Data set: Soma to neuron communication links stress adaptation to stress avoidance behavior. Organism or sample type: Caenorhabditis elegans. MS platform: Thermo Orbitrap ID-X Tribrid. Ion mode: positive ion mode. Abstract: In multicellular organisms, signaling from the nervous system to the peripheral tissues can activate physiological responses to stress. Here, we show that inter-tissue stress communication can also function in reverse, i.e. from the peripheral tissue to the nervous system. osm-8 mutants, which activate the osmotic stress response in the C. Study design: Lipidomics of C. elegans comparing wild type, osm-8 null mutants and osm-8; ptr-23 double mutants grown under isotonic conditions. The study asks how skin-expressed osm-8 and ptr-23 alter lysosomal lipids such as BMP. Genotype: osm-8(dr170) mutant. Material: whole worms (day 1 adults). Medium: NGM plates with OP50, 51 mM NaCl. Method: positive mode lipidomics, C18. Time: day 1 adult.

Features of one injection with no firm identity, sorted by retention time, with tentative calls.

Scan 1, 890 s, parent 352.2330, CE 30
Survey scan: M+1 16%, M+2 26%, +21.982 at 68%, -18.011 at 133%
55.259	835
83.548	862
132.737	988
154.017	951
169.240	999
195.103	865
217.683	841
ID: Tentative composition C16H34NO7+. This ion alone may not settle the call. Much of the strong signal is not assigned to this ion.

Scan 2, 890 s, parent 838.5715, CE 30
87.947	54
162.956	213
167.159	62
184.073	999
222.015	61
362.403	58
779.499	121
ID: Tentative composition C45H86KNO8P+. The spectrum may be mixed.

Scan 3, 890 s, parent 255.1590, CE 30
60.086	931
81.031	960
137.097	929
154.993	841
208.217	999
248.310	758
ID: Tentative composition C14H23O4+. A better scan would help confirm this. Much of the strong signal is not assigned to this ion. The spectrum may be mixed.

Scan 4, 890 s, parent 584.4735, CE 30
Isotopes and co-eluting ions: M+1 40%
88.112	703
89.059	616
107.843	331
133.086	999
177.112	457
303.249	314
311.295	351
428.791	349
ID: Main product ions: 177.112 C8H17O4+, 133.086 C6H13O3+, 89.059 C4H9O2+. Tentative composition C30H66NO9+. Confidence 0.67.

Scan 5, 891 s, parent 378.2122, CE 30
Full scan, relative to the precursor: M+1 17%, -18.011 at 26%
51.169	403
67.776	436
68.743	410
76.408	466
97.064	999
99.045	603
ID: Tentative composition C17H32NO8+. A better scan would help confirm this. Much of the strong signal is not assigned to this ion.

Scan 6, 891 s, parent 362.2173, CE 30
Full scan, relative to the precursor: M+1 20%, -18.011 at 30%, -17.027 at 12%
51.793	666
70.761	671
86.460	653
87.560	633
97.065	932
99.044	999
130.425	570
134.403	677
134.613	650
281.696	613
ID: Assigned ions: 99.044 C5H7O2+, 97.065 C6H9O+. Tentative composition C17H32NO7+. Much of the strong signal is not assigned to this ion.

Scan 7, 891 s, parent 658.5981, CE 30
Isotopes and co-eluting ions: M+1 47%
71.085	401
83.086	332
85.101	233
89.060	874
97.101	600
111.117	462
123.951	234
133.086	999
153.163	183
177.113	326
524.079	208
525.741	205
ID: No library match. No confident formula. Small ions: 153.163 C11H21+, 133.086 C6H13O3+, 111.117 C8H15+, 97.101 C7H13+, 89.060 C4H9O2+, 85.101 C6H13+, 83.086 C6H11+, 71.085 C5H11+. Often a marker: 133.086 (polyethylene glycol unit), 89.060 (polyethylene glycol unit); isomers are possible.

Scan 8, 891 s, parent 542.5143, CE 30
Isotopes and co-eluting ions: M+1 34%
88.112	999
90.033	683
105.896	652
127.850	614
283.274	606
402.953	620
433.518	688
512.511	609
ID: Tentative composition C33H68NO4+.

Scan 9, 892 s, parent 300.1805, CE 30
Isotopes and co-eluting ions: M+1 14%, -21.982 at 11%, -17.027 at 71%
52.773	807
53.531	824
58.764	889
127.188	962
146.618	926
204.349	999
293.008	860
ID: Tentative composition C15H26NO5+. This ion alone may not settle the call. Much of the strong signal is not assigned to this ion.

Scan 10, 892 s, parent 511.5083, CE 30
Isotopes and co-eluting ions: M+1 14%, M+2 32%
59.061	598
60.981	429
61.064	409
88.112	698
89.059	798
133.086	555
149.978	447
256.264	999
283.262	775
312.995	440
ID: Tentative composition C33H67O3+. A better scan would help confirm this. Much of the strong signal is not assigned to this ion.

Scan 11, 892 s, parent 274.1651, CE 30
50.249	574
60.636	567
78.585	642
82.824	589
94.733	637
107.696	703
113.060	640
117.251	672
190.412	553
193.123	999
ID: Tentative composition C13H24NO5+. A better scan would help confirm this. The spectrum may be mixed.

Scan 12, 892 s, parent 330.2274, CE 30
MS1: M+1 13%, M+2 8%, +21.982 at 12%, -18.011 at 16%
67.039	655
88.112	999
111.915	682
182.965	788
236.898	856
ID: Tentative composition C17H32NO5+. Much of the strong signal is not assigned to this ion.

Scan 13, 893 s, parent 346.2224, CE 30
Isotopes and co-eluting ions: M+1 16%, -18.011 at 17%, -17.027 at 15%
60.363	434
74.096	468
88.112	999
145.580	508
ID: Tentative composition C17H32NO6+. A better scan would help confirm this. Confidence 0.76.

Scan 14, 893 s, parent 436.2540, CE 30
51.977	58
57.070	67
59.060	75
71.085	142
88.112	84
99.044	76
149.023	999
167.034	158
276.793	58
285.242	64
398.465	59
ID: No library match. No confident formula. Small ions: 99.044 C5H7O2+, 88.112 C5H14N+, 71.085 C5H11+, 59.060 C2H7N2+, 57.070 C4H9+. The spectrum may be mixed.

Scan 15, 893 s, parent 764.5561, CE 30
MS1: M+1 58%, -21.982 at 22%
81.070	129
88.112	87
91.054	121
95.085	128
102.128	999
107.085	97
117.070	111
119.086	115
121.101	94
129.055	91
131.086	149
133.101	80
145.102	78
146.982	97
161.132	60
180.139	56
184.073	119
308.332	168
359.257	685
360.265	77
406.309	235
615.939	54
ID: Fragments: 359.257 C23H35O3+, 102.128 C6H16N+. Tentative composition C44H79NO7P+. Confidence 0.53.

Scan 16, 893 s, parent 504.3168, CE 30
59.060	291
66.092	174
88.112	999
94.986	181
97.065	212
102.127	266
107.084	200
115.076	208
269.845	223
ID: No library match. No confident formula. Small ions: 102.127 C6H16N+, 97.065 C6H9O+, 88.112 C5H14N+, 59.060 C2H7N2+. The spectrum may be mixed.
